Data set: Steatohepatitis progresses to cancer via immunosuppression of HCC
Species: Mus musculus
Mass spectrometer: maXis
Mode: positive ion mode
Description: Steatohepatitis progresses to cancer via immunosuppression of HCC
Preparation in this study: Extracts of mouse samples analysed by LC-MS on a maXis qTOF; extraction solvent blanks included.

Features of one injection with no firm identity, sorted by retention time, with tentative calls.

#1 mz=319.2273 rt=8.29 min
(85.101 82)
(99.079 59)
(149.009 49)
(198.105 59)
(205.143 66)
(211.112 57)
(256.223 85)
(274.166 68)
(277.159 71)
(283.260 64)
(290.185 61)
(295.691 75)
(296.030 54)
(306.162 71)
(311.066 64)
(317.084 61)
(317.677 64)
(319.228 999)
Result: Best ion formula, uncertain: C20H31O3+. A better scan would help confirm this.

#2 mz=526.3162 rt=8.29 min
(88.039 110) [C3H6NO2+]
(106.050 174) [C3H8NO3+]
(155.011 101) [C3H8O5P+]
(173.025 82)
(184.076 443) [C12H10NO+]
(185.073 41)
(339.294 69)
(341.308 999) [C21H41O3+]
(342.312 145)
(343.307 41)
(354.299 118) [C21H40NO3+]
(355.306 34)
(421.274 137) [C21H42O6P+]
(422.270 39)
(508.303 182) [C24H47NO8P+ (loss of H2O)]
(509.309 43)
(524.378 162)
(526.313 399) [C24H49NO9P+ (precursor)]
Result: A weak lead: LPS 18:0, C24H48NO9P, [M+H]+. Confidence 0.64.

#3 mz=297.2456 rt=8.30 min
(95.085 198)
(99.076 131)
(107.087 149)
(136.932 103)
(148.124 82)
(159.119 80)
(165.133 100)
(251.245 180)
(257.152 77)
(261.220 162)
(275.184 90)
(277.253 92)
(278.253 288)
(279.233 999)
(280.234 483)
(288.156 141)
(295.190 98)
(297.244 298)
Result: The ion is C18H33O3+. A better scan would help confirm this.

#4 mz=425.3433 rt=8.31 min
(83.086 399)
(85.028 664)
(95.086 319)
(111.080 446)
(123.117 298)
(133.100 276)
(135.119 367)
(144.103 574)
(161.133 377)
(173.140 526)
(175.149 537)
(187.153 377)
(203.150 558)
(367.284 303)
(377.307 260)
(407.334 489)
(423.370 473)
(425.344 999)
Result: Best ion formula, uncertain: C29H45O2+.

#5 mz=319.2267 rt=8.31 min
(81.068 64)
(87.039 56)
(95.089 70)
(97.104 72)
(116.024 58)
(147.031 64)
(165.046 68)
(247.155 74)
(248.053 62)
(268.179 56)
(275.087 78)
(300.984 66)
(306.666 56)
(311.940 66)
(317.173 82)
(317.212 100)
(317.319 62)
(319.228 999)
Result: Best ion formula, uncertain: C20H31O3+. A better scan would help confirm this.

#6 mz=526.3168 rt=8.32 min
(88.039 142) [C3H6NO2+]
(95.086 26)
(106.051 229) [C3H8NO3+]
(155.013 97)
(173.023 81)
(184.074 157) [C5H15NO4P+]
(261.056 26)
(267.273 31)
(339.294 46)
(341.308 999) [C21H41O3+]
(342.311 140)
(354.299 105) [C21H40NO3+]
(421.275 182) [C21H42O6P+]
(422.279 40)
(508.303 189) [C24H47NO8P+ (loss of H2O)]
(509.318 39)
(524.371 83)
(526.316 389) [C24H49NO9P+ (precursor)]
Result: Probably LPS 18:0, C24H48NO9P, as [M+H]+. Confidence 0.77.

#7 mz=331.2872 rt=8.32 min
(81.068 270)
(85.099 149)
(91.054 373) [C7H7+]
(95.084 199)
(125.132 199) [C9H17+]
(137.136 156)
(172.053 149)
(190.968 124)
(239.239 864) [C16H31O+ (loss of C3H8O3)]
(240.242 206)
(240.269 338)
(257.250 174) [C16H33O2+ (loss of C3H6O2)]
(299.207 171)
(313.275 999) [C19H37O3+ (loss of H2O)]
(313.366 121)
(314.274 167)
(315.283 117)
(329.262 174)
Result: Best ion formula, uncertain: C19H39O4+. Confidence 0.87.

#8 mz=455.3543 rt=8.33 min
(109.102 139) [C8H13+]
(133.104 117)
(135.118 223) [C10H15+]
(145.103 134) [C11H13+]
(149.133 133) [C11H17+]
(159.118 140) [C12H15+]
(161.133 148) [C12H17+]
(163.148 223) [C12H19+]
(189.164 145) [C14H21+]
(203.182 120) [C15H23+]
(215.180 213) [C16H23+]
(221.152 125)
(262.189 131)
(425.342 122) [C29H45O2+ (loss of CH2O)]
(437.350 275)
(438.347 136)
(453.323 150)
(455.353 999) [C30H47O3+ (precursor)]
Result: The ion is C30H47O3+. Confidence 0.96.

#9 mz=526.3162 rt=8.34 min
(88.038 103)
(104.110 38)
(106.051 91) [C3H8NO3+]
(155.012 150)
(173.024 103)
(184.076 214) [C12H10NO+]
(260.055 69)
(341.308 999) [C21H41O3+]
(342.313 274)
(354.303 67) [C21H40NO3+]
(421.271 166) [C21H42O6P+]
(422.277 77)
(508.305 216) [C24H47NO8P+ (loss of H2O)]
(509.297 44)
(523.280 43)
(523.310 42)
(524.373 195)
(526.313 361) [C24H49NO9P+ (precursor)]
Result: A weak lead: LPS 18:0, C24H48NO9P, [M+H]+. Confidence 0.64.

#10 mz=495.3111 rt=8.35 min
(83.084 47)
(95.087 46) [C7H11+]
(98.984 193) [H4O4P+]
(155.011 999) [C3H8O5P+]
(173.022 328) [C3H10O6P+]
(229.049 505)
(247.060 77)
(249.260 59) [C18H33+]
(305.279 39)
(313.276 59) [C19H37O3+]
(323.298 45) [C21H39O2+]
(327.292 233) [C20H39O3+]
(331.285 45) [C19H39O4+]
(353.312 41)
(421.268 42)
(476.304 51)
(493.301 38)
(495.311 639) [C24H48O8P+ (precursor)]
Result: Probably LPG O-18:2, C24H47O8P, as [M+H]+. Confidence 0.73.

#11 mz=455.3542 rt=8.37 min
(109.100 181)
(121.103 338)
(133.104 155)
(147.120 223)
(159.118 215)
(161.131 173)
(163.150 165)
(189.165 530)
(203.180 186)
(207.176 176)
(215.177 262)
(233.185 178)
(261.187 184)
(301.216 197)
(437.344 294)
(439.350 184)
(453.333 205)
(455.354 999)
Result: The ion is C30H47O3+.

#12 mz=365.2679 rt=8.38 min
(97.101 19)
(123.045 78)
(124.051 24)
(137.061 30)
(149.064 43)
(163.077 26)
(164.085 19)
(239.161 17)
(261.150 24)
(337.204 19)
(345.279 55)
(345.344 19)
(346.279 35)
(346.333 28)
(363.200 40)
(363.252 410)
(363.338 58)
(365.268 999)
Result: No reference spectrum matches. Candidate ion formulas, none certain: C22H37O4+ (score 0.24, explains 47%). Fragments with one fitting formula: 123.045 C7H7O2+.

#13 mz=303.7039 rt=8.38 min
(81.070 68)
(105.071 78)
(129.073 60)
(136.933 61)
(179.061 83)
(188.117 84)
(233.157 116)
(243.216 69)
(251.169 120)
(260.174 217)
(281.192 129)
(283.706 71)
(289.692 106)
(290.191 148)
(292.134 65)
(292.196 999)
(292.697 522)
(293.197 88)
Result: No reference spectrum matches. No formula scored well.

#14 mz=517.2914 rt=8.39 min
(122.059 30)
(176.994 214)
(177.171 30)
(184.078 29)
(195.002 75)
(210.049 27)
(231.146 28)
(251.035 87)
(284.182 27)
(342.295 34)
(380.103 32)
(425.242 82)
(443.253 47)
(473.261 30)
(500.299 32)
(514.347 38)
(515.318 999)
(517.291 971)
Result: Best ion formula, uncertain: C24H47NaO8P+.

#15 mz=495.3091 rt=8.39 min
(81.070 31)
(95.084 50)
(97.101 31)
(98.984 250) [H4O4P+]
(109.102 31)
(111.120 29)
(155.011 999) [C3H8O5P+]
(156.014 35)
(173.023 497)
(229.049 645)
(230.049 33)
(247.059 198)
(249.261 28)
(305.283 30)
(327.290 104) [C20H39O3+]
(353.308 60) [C22H41O3+]
(421.271 48) [C21H42O6P+ (loss of C3H6O2)]
(495.309 795) [C24H48O8P+ (precursor)]
Result: Probably LPG O-18:2, C24H47O8P, as [M+H]+. Confidence 0.74.

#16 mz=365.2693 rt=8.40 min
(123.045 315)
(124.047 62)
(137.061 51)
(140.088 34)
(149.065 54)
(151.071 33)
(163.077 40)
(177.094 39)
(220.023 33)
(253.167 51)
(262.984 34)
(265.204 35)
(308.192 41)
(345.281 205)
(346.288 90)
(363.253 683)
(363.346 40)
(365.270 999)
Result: Best ion formula, uncertain: C22H37O4+.

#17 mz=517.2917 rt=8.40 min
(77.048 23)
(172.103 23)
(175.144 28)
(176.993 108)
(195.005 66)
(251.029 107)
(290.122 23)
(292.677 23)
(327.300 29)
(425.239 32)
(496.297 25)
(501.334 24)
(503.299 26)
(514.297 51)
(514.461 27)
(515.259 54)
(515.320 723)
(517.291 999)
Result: Best ion formula, uncertain: C24H47NaO8P+. A better scan would help confirm this.

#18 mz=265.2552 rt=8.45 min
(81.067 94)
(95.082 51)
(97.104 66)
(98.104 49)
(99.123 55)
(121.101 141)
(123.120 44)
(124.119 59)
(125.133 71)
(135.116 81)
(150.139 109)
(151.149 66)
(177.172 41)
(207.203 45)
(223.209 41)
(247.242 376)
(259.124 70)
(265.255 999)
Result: Best ion formula, uncertain: C18H33O+.

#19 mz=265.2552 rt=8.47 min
(79.054 44) [C6H7+]
(81.070 89) [C6H9+]
(93.071 38) [C7H9+]
(95.085 127) [C7H11+]
(99.081 58) [C6H11O+]
(107.086 84) [C8H11+]
(121.100 56)
(135.117 92) [C10H15+]
(140.117 39)
(153.129 41) [C10H17O+]
(165.166 38) [C12H21+]
(195.105 39)
(202.105 42)
(219.157 41)
(247.244 321) [C18H31+ (loss of H2O)]
(248.246 138)
(259.133 50)
(265.255 999) [C18H33O+ (precursor)]
Result: Best ion formula, uncertain: C18H33O+. Confidence 0.62.

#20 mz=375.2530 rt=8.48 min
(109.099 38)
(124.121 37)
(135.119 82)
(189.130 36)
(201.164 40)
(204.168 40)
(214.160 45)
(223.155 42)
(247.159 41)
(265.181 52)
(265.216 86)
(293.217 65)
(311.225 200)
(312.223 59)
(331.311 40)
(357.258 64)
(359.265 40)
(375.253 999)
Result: Best ion formula, uncertain: C21H36NaO4+. A better scan would help confirm this.

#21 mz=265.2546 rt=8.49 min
(83.084 144)
(97.065 41) [C6H9O+]
(97.102 99) [C7H13+]
(107.086 107) [C8H11+]
(111.081 63) [C7H11O+]
(111.118 88) [C8H15+]
(121.104 122)
(122.078 52)
(122.106 36)
(125.132 58) [C9H17+]
(135.118 112) [C10H15+]
(149.138 42)
(156.143 39)
(163.151 92)
(220.749 59)
(247.245 319) [C18H31+ (loss of H2O)]
(248.253 50)
(265.255 999) [C18H33O+ (precursor)]
Result: The ion is C18H33O+. Class: Fatty Acyls. Confidence 1.00.

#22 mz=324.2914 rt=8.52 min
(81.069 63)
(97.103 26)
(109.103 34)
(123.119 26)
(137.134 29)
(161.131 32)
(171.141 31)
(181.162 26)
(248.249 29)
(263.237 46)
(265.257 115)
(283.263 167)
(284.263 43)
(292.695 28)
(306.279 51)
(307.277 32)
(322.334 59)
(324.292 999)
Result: The ion is C20H38NO2+.

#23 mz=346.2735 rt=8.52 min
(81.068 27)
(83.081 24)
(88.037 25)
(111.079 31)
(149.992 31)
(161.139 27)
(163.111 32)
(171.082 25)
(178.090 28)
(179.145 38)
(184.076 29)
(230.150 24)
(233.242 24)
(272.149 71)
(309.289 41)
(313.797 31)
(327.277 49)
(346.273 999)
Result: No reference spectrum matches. No formula scored well.

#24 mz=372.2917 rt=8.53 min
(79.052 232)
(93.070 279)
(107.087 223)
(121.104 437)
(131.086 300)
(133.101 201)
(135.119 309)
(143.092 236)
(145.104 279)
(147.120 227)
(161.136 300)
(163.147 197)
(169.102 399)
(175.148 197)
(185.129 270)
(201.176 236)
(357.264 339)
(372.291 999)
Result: The ion is C24H38NO2+. A better scan would help confirm this. Much of the strong signal is not assigned to this ion.

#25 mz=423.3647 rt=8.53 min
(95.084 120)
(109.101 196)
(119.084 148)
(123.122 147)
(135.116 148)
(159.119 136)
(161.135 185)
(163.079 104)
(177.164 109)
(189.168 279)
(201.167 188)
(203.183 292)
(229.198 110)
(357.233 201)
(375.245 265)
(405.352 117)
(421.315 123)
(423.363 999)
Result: Best ion formula, uncertain: C30H47O+.
